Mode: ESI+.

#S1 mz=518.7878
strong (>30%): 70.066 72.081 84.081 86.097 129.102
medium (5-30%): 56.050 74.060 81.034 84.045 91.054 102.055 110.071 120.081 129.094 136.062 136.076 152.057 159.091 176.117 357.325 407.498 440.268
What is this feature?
By mass alone: 120.081 C8H10N+, 110.071 C5H8N3+, 102.055 C4H8NO2+, 91.054 C7H7+, 86.097 C5H12N+, 84.081 C5H10N+, 84.045 C4H6NO+, 81.034 C5H5O+, 74.060 C3H8NO+, 72.081 C4H10N+, 70.066 C4H8N+, 56.050 C3H6N+. Often a marker: 110.071 (histidine immonium), 86.097 (leucine or isoleucine immonium), 84.081 (lysine or pipecolate immonium); isomers are possible. tR 369 s.

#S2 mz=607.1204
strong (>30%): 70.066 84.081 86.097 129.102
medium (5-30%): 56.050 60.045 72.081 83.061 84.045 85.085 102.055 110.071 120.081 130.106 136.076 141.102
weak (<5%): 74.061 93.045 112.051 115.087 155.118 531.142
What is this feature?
By mass alone: 120.081 C8H10N+, 110.071 C5H8N3+, 102.055 C4H8NO2+, 86.097 C5H12N+, 84.081 C5H10N+, 84.045 C4H6NO+, 83.061 C4H7N2+, 72.081 C4H10N+, 70.066 C4H8N+, 60.045 C2H6NO+, 56.050 C3H6N+. Often a marker: 110.071 (histidine immonium), 86.097 (leucine or isoleucine immonium), 84.081 (lysine or pipecolate immonium); isomers are possible. tR 370 s.

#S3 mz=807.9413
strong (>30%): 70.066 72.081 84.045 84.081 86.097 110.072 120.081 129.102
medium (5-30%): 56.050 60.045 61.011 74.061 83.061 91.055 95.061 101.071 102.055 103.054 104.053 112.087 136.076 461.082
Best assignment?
By mass alone: 120.081 C8H10N+, 112.087 C5H10N3+, 110.072 C5H8N3+, 103.054 C8H7+, 102.055 C4H8NO2+, 101.071 C4H9N2O+, 95.061 C5H7N2+, 91.055 C7H7+, 86.097 C5H12N+, 84.081 C5H10N+, 84.045 C4H6NO+, 83.061 C4H7N2+, 74.061 C3H8NO+, 72.081 C4H10N+, 70.066 C4H8N+, 60.045 C2H6NO+, 56.050 C3H6N+. Often a marker: 120.081 (phenylalanine immonium), 110.072 (histidine immonium), 86.097 (leucine or isoleucine immonium); isomers are possible. tR 371 s.

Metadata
Species: Golden Syrian hamster
Mass spectrometer: Q Exactive Plus
Method: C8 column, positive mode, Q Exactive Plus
Health: uninfected
Material: spleen
Treatment: antibiotics
Dataset: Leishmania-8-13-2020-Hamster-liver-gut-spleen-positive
